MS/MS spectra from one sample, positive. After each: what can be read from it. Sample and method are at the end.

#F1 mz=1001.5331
70.066 73 [C4H8N+]
72.082 42 [C4H10N+]
84.045 8 [C4H6NO+]
86.097 15 [C5H12N+]
101.072 7 [C4H9N2O+]
127.087 10 [C6H11N2O+]
136.076 100 [C8H10NO+]
155.082 9 [C7H11N2O2+]
169.134 78 [C9H17N2O+]
181.098 34 [C9H13N2O2+]
197.129 49 [C10H17N2O2+]
209.093 8 [C10H13N2O3+]
215.140 40 [C10H19N2O3+]
258.109 7 [C10H16N3O5+]
272.161 8 [C12H22N3O4+]
275.103 10 [C14H15N2O4+]
292.130 22 [C14H18N3O4+]
310.213 9 [C16H28N3O3+]
ID: [M+H]+ of C47H72N10O14; probably CC(C)CC(NC(=O)C(NC(=O)C1CCCN1C(=O)C(CCC(=O)O)NC(=O)C(CCC(N)=O)NC(=O)C(N)Cc1ccc(O)cc1)C(C)C)C(=O)NCC(=O)N1CCCC1C(=O)NC(C(=O)O)C(C)C or a near isomer. Likely class: Carboxylic acids and derivatives. Retention time: 317 s.
Possible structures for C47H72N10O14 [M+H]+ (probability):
0.74 CC(C)CC(NC(=O)C(NC(=O)C1CCCN1C(=O)C(CCC(=O)O)NC(=O)C(CCC(N)=O)NC(=O)C(N)Cc1ccc(O)cc1)C(C)C)C(=O)NCC(=O)N1CCCC1C(=O)NC(C(=O)O)C(C)C
0.26 not listed

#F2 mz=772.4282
70.066 72 [C4H8N+]
72.082 7 [C4H10N+]
86.097 19 [C5H12N+]
115.087 3
120.081 13 [C8H10N+]
141.103 9 [C7H13N2O+]
169.098 10 [C8H13N2O2+]
183.149 3
185.165 13 [C10H21N2O+]
213.161 12 [C11H21N2O2+]
217.134 22 [C13H17N2O+]
229.154 2
245.113 100
284.198 3
316.167 3
392.183 3
489.237 3
ID: Ion C38H58N7O10+, likely [M+H]+ of C38H57N7O10; structure open. Retention time: 318 s.
Possible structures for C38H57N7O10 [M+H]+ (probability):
0.13 CC(C)CC(N)C(=O)NC(C(=O)NC(C)C(=O)N1CCCC1C(=O)NC(Cc1ccccc1)C(=O)N1CCCC1C(=O)NC(CCC(=O)O)C(=O)O)C(C)C (in silico)
0.87 not listed

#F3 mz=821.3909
70.066 100 [C4H8N+]
98.061 13 [C5H8NO+]
120.081 13 [C8H10N+]
122.061 11 [C7H8NO+]
152.071 25
169.098 8
188.092 20 [C8H14NO4+]
199.109 22
219.113 32
226.119 9 [C10H16N3O3+]
227.103 25 [C10H15N2O4+]
229.119 9
247.108 10 [C13H15N2O3+]
249.124 49 [C13H17N2O3+]
267.136 29
277.119 18 [C14H17N2O4+]
344.182 13
527.284 8
ID: Best ion formula, uncertain: C37H57N8O11S+. This spectrum alone may not be enough to confirm it. Retention time: 296 s.
Possible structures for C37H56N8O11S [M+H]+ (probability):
0.12 CCC(C)C(NC(=O)C1CCCN1C(=O)C(CCSC)NC(=O)C(N)CC(=O)O)C(=O)NC(CCC(N)=O)C(=O)NC(C)C(=O)NC(Cc1ccccc1)C(=O)O
0.88 not listed

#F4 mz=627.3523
70.066 100 [C4H8N+]
86.097 5 [C5H12N+]
120.081 7 [C8H10N+]
127.087 20 [C6H11N2O+]
155.082 34 [C7H11N2O2+]
183.150 7 [C10H19N2O+]
217.134 22 [C13H17N2O+]
229.155 90 [C11H21N2O3+]
245.130 10 [C14H17N2O2+]
252.135 3
270.145 3
286.177 19 [C13H24N3O4+]
337.224 4
383.230 38 [C18H31N4O5+]
ID: [M+H]+ of C32H46N6O7; probably Isoleucine, L-prolyl-phenylalanyl-prolylglycyl-prolyl-, CCC(C)C(NC(=O)C1CCCN1C(=O)CNC(=O)C1CCCN1C(=O)C(Cc1ccccc1)NC(=O)C1CCCN1)C(=O)O or a near isomer. Retention time: 318 s.
Possible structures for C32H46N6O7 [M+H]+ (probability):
0.74 Isoleucine, L-prolyl-phenylalanyl-prolylglycyl-prolyl-, CCC(C)C(NC(=O)C1CCCN1C(=O)CNC(=O)C1CCCN1C(=O)C(Cc1ccccc1)NC(=O)C1CCCN1)C(=O)O
0.26 not listed

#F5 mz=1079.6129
70.066 100 [C4H8N+]
86.097 71 [C5H12N+]
98.061 20 [C5H8NO+]
126.056 19 [C6H8NO2+]
126.092 15 [C7H12NO+]
155.118 8 [C8H15N2O+]
167.118 11 [C9H15N2O+]
183.114 8 [C9H15N2O2+]
183.150 23 [C10H19N2O+]
195.114 15 [C10H15N2O2+]
200.140 59 [C9H18N3O2+]
211.145 15 [C11H19N2O2+]
215.140 35 [C10H19N2O3+]
228.135 13 [C10H18N3O3+]
230.115 10 [C9H16N3O4+]
294.183 8 [C15H24N3O3+]
308.198 26 [C16H26N3O3+]
325.189 7
ID: Tentatively CCC(C)C(NC(=O)C(N)CC(N)=O)C(=O)N1CCCC1C(=O)N1CCCC1C(=O)NC(CC(C)C)C(=O)NC(C(=O)NC(CCC(N)=O)C(=O)NC(C(=O)N1CCCC1C(=O)NC(C(=O)O)C(C)C)C(C)O)C(C)O or a related isomer (C49H82N12O15, [M+H]+). Retention time: 308 s.
Possible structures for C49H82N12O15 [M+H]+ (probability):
0.25 CCC(C)C(NC(=O)C(N)CC(N)=O)C(=O)N1CCCC1C(=O)N1CCCC1C(=O)NC(CC(C)C)C(=O)NC(C(=O)NC(CCC(N)=O)C(=O)NC(C(=O)N1CCCC1C(=O)NC(C(=O)O)C(C)C)C(C)O)C(C)O
0.75 not listed

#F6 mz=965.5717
70.066 100 [C4H8N+]
86.097 38 [C5H12N+]
91.889 3
98.061 13 [C5H8NO+]
126.056 7 [C6H8NO2+]
126.092 4 [C7H12NO+]
167.118 3
183.150 29 [C10H19N2O+]
195.113 5 [C10H15N2O2+]
211.145 17 [C11H19N2O2+]
212.104 2
215.140 14 [C10H19N2O3+]
230.114 5 [C9H16N3O4+]
294.183 3
308.199 9 [C16H26N3O3+]
ID: Best ion formula, uncertain: C45H77N10O13+. Retention time: 301 s.
Possible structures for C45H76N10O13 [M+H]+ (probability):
0.12 CCC(C)C(N)C(=O)N1CCCC1C(=O)N1CCCC1C(=O)NC(CC(C)C)C(=O)NC(C(=O)NC(CCC(N)=O)C(=O)NC(C(=O)N1CCCC1C(=O)NC(C(=O)O)C(C)C)C(C)O)C(C)O
0.88 not listed

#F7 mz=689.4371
70.066 54 [C4H8N+]
86.097 6 [C5H12N+]
110.072 58 [C5H8N3+]
138.067 5 [C6H8N3O+]
166.062 2
178.134 15 [C10H16N3+]
183.150 14 [C10H19N2O+]
206.129 4 [C11H16N3O+]
211.145 7 [C11H19N2O2+]
223.156 43 [C11H19N4O+]
229.155 100 [C11H21N2O3+]
234.124 2
251.151 38 [C12H19N4O2+]
439.293 4
461.290 2
ID: Tentatively CC(C)CC(NC(=O)C1CCCN1C(=O)C(CC(C)C)NC(=O)C1CCCN1C(=O)C(CC(C)C)NC(=O)C(N)Cc1cnc[nH]1)C(=O)O or a related isomer (C34H56N8O7, [M+H]+). Retention time: 309 s.
Possible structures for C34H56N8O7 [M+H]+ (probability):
0.31 CC(C)CC(NC(=O)C1CCCN1C(=O)C(CC(C)C)NC(=O)C1CCCN1C(=O)C(CC(C)C)NC(=O)C(N)Cc1cnc[nH]1)C(=O)O
0.04 CC(C)CC(N)C(=O)NC(Cc1cnc[nH]1)C(=O)NC(CC(C)C)C(=O)N1CCCC1C(=O)NC(CC(C)C)C(=O)N1CCCC1C(=O)O
0.65 not listed

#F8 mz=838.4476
70.066 100 [C4H8N+]
86.097 4
120.081 7 [C8H10N+]
127.087 10 [C6H11N2O+]
133.061 4 [C4H9N2O3+]
138.128 2
155.082 58 [C7H11N2O2+]
183.077 3
183.150 61 [C10H19N2O+]
211.145 3
213.088 7 [C9H13N2O4+]
217.134 24 [C13H17N2O+]
230.114 38 [C9H16N3O4+]
240.171 9 [C12H22N3O2+]
245.129 10 [C14H17N2O2+]
252.135 19 [C12H18N3O3+]
337.224 33
365.219 12
ID: Tentatively CCC(C)C(NC(=O)C1CCCN1C(=O)CNC(=O)C1CCCN1C(=O)C(Cc1ccccc1)NC(=O)C1CCCN1)C(=O)N1CCCC1C(=O)NC(CC(N)=O)C(=O)O or a related isomer (C41H59N9O10, [M+H]+). Retention time: 305 s.
Possible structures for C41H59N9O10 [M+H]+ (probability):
0.42 CCC(C)C(NC(=O)C1CCCN1C(=O)CNC(=O)C1CCCN1C(=O)C(Cc1ccccc1)NC(=O)C1CCCN1)C(=O)N1CCCC1C(=O)NC(CC(N)=O)C(=O)O
0.03 CC(C)CC(NC(=O)C1CCCN1C(=O)CNC(=O)C1CCCN1C(=O)C(Cc1ccccc1)NC(=O)C1CCCN1)C(=O)N1CCCC1C(=O)NC(CC(N)=O)C(=O)O (in silico)
0.55 not listed

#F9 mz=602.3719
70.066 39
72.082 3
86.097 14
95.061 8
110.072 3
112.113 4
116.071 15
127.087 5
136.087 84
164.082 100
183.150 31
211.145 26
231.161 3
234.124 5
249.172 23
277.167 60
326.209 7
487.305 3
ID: By mass alone: 136.087 C7H10N3+, 116.071 C5H10NO2+, 95.061 C5H7N2+, 86.097 C5H12N+, 70.066 C4H8N+. Retention time: 309 s.

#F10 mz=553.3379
70.066 66 [C4H8N+]
72.082 3
86.097 18 [C5H12N+]
98.061 6 [C5H8NO+]
126.055 6 [C6H8NO2+]
141.103 3
155.118 5 [C8H15N2O+]
167.119 2
173.092 3
183.113 4 [C9H15N2O2+]
183.149 3
195.113 5 [C10H15N2O2+]
200.140 24 [C9H18N3O2+]
228.135 5 [C10H18N3O3+]
229.155 74 [C11H21N2O3+]
325.188 3
326.208 100 [C16H28N3O4+]
ID: Tentatively CCC(C)C(NC(=O)C(N)CC(N)=O)C(=O)N1CCCC1C(=O)N1CCCC1C(=O)NC(CC(C)C)C(=O)O or a related isomer (C26H44N6O7, [M+H]+). Likely class: Polypeptides. This scan alone may not settle the call. Retention time: 300 s.
Possible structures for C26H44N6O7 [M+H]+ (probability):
0.30 CCC(C)C(NC(=O)C(N)CC(N)=O)C(=O)N1CCCC1C(=O)N1CCCC1C(=O)NC(CC(C)C)C(=O)O
0.09 CCC(C)C(NC(=O)C1CCCN1C(=O)C1CCCN1C(=O)C(NC(=O)C(N)CC(N)=O)C(C)CC)C(=O)O (in silico)
0.61 not listed

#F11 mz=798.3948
70.066 100 [C4H8N+]
86.097 10 [C5H12N+]
116.071 30 [C5H10NO2+]
120.081 12 [C8H10N+]
136.076 18 [C8H10NO+]
194.118 9 [C11H16NO2+]
198.092 10 [C13H12NO+]
228.102 16 [C12H12N4O+•]
233.129 98 [C13H17N2O2+]
261.124 61 [C14H17N2O3+]
264.124 29 [C14H18NO4+]
279.134 9 [C14H19N2O4+]
311.176 29 [C19H23N2O2+]
339.171 10 [C20H23N2O3+]
341.187 34 [C20H25N2O3+]
351.171 8 [C21H23N2O3+]
369.182 14 [C21H25N2O4+]
376.188 26 [C19H26N3O5+]
ID: Best ion formula, uncertain: C40H56N5O12+. Retention time: 319 s.

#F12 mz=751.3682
70.066 100 [C4H8N+]
72.082 25 [C4H10N+]
120.081 11 [C8H10N+]
136.076 29 [C8H10NO+]
166.087 15 [C9H12NO2+]
169.134 29 [C9H17N2O+]
181.098 6 [C9H13N2O2+]
197.129 16 [C10H17N2O2+]
209.093 6 [C10H13N2O3+]
233.129 19 [C13H17N2O2+]
261.124 15 [C14H17N2O3+]
263.140 27 [C14H19N2O3+]
326.172 9 [C15H24N3O5+]
342.182 3
360.193 2
489.236 4
ID: Tentatively CC(C)C(NC(=O)C1CCCN1C(=O)C(N)Cc1ccc(O)cc1)C(=O)NC(CCC(=O)O)C(=O)N1CCCC1C(=O)NC(Cc1ccccc1)C(=O)O or a related isomer (C38H50N6O10, [M+H]+). Likely class: Carboxylic acids and derivatives. Retention time: 318 s.
Possible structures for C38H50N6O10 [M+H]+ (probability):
0.63 CC(C)C(NC(=O)C1CCCN1C(=O)C(N)Cc1ccc(O)cc1)C(=O)NC(CCC(=O)O)C(=O)N1CCCC1C(=O)NC(Cc1ccccc1)C(=O)O
0.37 not listed

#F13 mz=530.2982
70.066 100 [C4H8N+]
72.082 4
86.097 11 [C5H12N+]
98.061 2
116.071 2
120.081 23 [C8H10N+]
127.087 24 [C6H11N2O+]
130.066 3
155.082 25 [C7H11N2O2+]
183.149 4
217.134 13 [C13H17N2O+]
229.155 45 [C11H21N2O3+]
245.129 8 [C14H17N2O2+]
285.107 3
286.177 13 [C13H24N3O4+]
302.151 2
383.230 8 [C18H31N4O5+]
530.298 5 [C27H40N5O6+ (precursor)]
ID: Tentatively CCC(C)C(NC(=O)C1CCCN1C(=O)CNC(=O)C1CCCN1C(=O)C(N)Cc1ccccc1)C(=O)O or a related isomer (C27H39N5O6, [M+H]+). Retention time: 315 s.
Possible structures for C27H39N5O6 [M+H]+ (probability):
0.40 CCC(C)C(NC(=O)C1CCCN1C(=O)CNC(=O)C1CCCN1C(=O)C(N)Cc1ccccc1)C(=O)O
0.04 CC(C)CC(NC(=O)C1CCCN1C(=O)CNC(=O)C1CCCN1C(=O)C(N)Cc1ccccc1)C(=O)O (in silico)
0.56 not listed

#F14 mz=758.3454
70.066 100 [C4H8N+]
72.082 8 [C4H10N+]
84.045 7 [C4H6NO+]
101.072 8 [C4H9N2O+]
125.072 18 [C6H9N2O+]
130.066 13 [C9H8N+]
132.081 7 [C9H10N+]
159.092 61 [C10H11N2+]
170.060 8 [C11H8NO+]
183.113 6 [C9H15N2O2+]
184.109 12 [C8H14N3O2+]
195.077 10 [C9H11N2O3+]
217.134 9 [C13H17N2O+]
228.135 12 [C10H18N3O3+]
229.119 7 [C10H17N2O4+]
245.113 35 [C8H15N5O4+•]
256.145 7 [C15H18N3O+]
294.124 13 [C17H16N3O2+]
ID: Best ion formula, uncertain: C34H48N9O11+. Retention time: 293 s.

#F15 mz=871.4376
70.066 100 [C4H8N+]
72.082 30 [C4H10N+]
86.097 23 [C5H12N+]
87.056 10 [C3H7N2O+]
125.071 36 [C6H9N2O+]
130.051 7 [C5H8NO3+]
130.065 8 [C9H8N+]
147.077 7 [C5H11N2O3+]
159.092 27 [C10H11N2+]
170.061 5 [C11H8NO+]
185.165 20 [C10H21N2O+]
195.078 5 [C9H11N2O3+]
213.160 10 [C11H21N2O2+]
228.135 5 [C10H18N3O3+]
256.145 33 [C15H18N3O+]
284.141 19 [C16H18N3O2+]
327.203 6
399.167 10
ID: Ion C40H59N10O12+, likely [M+H]+ of C40H58N10O12; structure open. Retention time: 307 s.

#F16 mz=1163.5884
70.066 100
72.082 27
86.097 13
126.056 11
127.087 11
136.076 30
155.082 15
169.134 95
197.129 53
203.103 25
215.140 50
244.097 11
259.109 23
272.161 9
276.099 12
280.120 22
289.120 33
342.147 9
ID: By mass alone: 169.134 C9H17N2O+, 155.082 C7H11N2O2+, 127.087 C6H11N2O+, 126.056 C6H8NO2+, 86.097 C5H12N+, 72.082 C4H10N+, 70.066 C4H8N+. Retention time: 313 s.

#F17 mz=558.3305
70.066 100 [C4H8N+]
72.082 13 [C4H10N+]
86.097 2
98.061 10 [C5H8NO+]
120.081 3
126.056 10 [C6H8NO2+]
166.087 4
167.118 3
169.134 9 [C9H17N2O+]
171.150 8 [C9H19N2O+]
195.113 6 [C10H15N2O2+]
197.129 5 [C10H17N2O2+]
199.145 6 [C10H19N2O2+]
263.140 73 [C14H19N2O3+]
360.193 83 [C19H26N3O4+]
ID: [M+H]+ of C29H43N5O6; probably CC(C)C(N)C(=O)NC(C(=O)N1CCCC1C(=O)N1CCCC1C(=O)NC(Cc1ccccc1)C(=O)O)C(C)C or a near isomer. Retention time: 307 s.
Possible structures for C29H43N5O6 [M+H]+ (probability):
0.77 CC(C)C(N)C(=O)NC(C(=O)N1CCCC1C(=O)N1CCCC1C(=O)NC(Cc1ccccc1)C(=O)O)C(C)C
0.23 not listed

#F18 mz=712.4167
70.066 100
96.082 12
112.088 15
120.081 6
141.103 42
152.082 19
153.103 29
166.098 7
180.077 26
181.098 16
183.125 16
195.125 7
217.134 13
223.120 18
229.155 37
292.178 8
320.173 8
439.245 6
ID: By mass alone: 166.098 C8H12N3O+, 153.103 C8H13N2O+, 152.082 C7H10N3O+, 141.103 C7H13N2O+, 120.081 C8H10N+, 112.088 C5H10N3+, 96.082 C6H10N+. Retention time: 302 s.

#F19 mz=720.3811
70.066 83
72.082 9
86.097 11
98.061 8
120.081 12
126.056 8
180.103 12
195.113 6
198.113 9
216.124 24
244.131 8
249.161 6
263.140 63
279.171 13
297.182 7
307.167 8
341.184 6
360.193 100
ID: By mass alone: 126.056 C6H8NO2+, 120.081 C8H10N+, 98.061 C5H8NO+, 86.097 C5H12N+. Retention time: 303 s.

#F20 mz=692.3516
70.066 100 [C4H8N+]
120.081 17 [C8H10N+]
127.087 7 [C6H11N2O+]
138.055 9 [C7H8NO2+]
155.082 8 [C7H11N2O2+]
174.077 6 [C7H12NO4+]
193.098 5 [C10H13N2O2+]
205.098 43 [C11H13N2O2+]
221.093 8 [C11H13N2O3+]
229.155 74 [C11H21N2O3+]
233.093 29 [C12H13N2O3+]
235.108 50 [C12H15N2O3+]
253.119 22 [C12H17N2O4+]
255.113 9 [C15H15N2O2+]
263.103 37 [C13H15N2O4+]
281.114 7 [C13H17N2O5+]
380.161 8 [C21H22N3O4+]
410.172 8 [C22H24N3O5+]
ID: Ion C33H50N5O11+, likely [M+H]+ of C33H49N5O11; structure open. This scan alone may not settle the call. Retention time: 319 s.

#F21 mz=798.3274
70.066 100 [C4H8N+]
72.082 9 [C4H10N+]
84.045 8 [C4H6NO+]
84.082 8 [C5H10N+]
86.097 31 [C5H12N+]
115.087 13 [C5H11N2O+]
120.081 8 [C8H10N+]
127.087 7 [C6H11N2O+]
214.046 8
226.120 16 [C10H16N3O3+]
233.129 16 [C13H17N2O2+]
264.126 7 [C15H14N5+]
275.102 17
290.147 8 [C10H20N5O5+]
362.133 17
372.155 14
397.188 11
459.186 15
ID: Ion C35H49N7NaO13+, likely [M+Na]+ of C35H49N7O13; structure open. This ion alone may not settle the call. Retention time: 314 s.

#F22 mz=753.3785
70.066 100 [C4H8N+]
72.082 5 [C4H10N+]
84.045 3
86.097 12 [C5H12N+]
101.072 2
115.087 40 [C5H11N2O+]
118.087 5 [C5H12NO2+]
198.124 8 [C9H16N3O2+]
226.119 62 [C10H16N3O3+]
229.119 2
241.082 2
258.109 3
338.135 3
355.162 16
357.177 2
472.242 9
ID: Ion C33H53N8O12+, likely [M+H]+ of C33H52N8O12; structure open. Retention time: 315 s.
Possible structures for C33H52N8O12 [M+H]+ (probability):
0.06 CC(C)CC(NC(=O)CNC(=O)C1CCC(=O)N1)C(=O)N1CCCC1C(=O)NC(CCC(N)=O)C(=O)NC(CCC(=O)O)C(=O)NC(C(=O)O)C(C)C (in silico)
0.04 CCC(C)C(NC(=O)CNC(=O)C1CCC(=O)N1)C(=O)N1CCCC1C(=O)NC(CCC(N)=O)C(=O)NC(CCC(=O)O)C(=O)NC(C(=O)O)C(C)C (in silico)
0.90 not listed

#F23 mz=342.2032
55.055 2
70.066 26 [C4H8N+]
72.082 48 [C4H10N+]
84.045 12 [C4H6NO+]
86.097 100 [C5H12N+]
112.113 2
118.087 24 [C5H12NO2+]
129.067 2
132.102 81 [C6H14NO2+]
138.092 4
155.118 3
183.114 48 [C9H15N2O2+]
183.149 14 [C10H19N2O+]
197.129 11 [C10H17N2O2+]
211.109 4 [C10H15N2O3+]
211.145 6 [C11H19N2O2+]
229.156 2
ID: Ion C16H28N3O5+, likely [M+H]+ of C16H27N3O5; structure open. Retention time: 302 s.
Possible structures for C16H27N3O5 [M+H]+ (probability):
0.09 CC(C)CC(NC(=O)C(NC(=O)C1CCC(=O)N1)C(C)C)C(=O)O (in silico)
0.04 CCC(C)C(NC(=O)C(NC(=O)C1CCC(=O)N1)C(C)C)C(=O)O (in silico)
0.87 not listed

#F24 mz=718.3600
70.066 67 [C4H8N+]
72.082 17 [C4H10N+]
86.097 6 [C5H12N+]
98.061 8 [C5H8NO+]
120.081 24 [C8H10N+]
126.055 7 [C6H8NO2+]
130.050 10 [C5H8NO3+]
147.077 26 [C5H11N2O3+]
155.118 18 [C8H15N2O+]
169.134 7 [C9H17N2O+]
195.113 7 [C10H15N2O2+]
203.122 21 [C9H19N2OS+]
217.135 8 [C13H17N2O+]
227.102 7
231.117 12
244.130 75 [C10H18N3O4+]
245.131 5
341.183 100 [C15H25N4O5+]
ID: Tentatively CSCCC(NC(=O)C(N)C(C)C)C(=O)NC(Cc1ccccc1)C(=O)N1CCCC1C(=O)N1CCCC1C(=O)NC(CCC(N)=O)C(=O)O or a related isomer (C34H51N7O8S, [M+H]+). Likely class: Polypeptides. Retention time: 310 s.
Possible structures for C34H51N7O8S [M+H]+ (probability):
0.58 CSCCC(NC(=O)C(N)C(C)C)C(=O)NC(Cc1ccccc1)C(=O)N1CCCC1C(=O)N1CCCC1C(=O)NC(CCC(N)=O)C(=O)O
0.42 not listed

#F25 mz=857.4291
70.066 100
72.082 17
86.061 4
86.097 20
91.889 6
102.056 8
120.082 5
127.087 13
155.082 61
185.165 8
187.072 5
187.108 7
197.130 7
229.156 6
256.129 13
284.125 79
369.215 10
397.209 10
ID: By mass alone: 155.082 C7H11N2O2+, 127.087 C6H11N2O+, 102.056 C4H8NO2+, 86.097 C5H12N+. Retention time: 294 s.

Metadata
Sample origin: Akkermansia muciniphila
Acquired on: Q Exactive
This injection: method: C18 reverse phase, positive ESI, Q Exactive; time: 24 h; extract: methanol-water 4:1; strain: ATCC BAA-835; treatment: no chemical mixture (control)
Project: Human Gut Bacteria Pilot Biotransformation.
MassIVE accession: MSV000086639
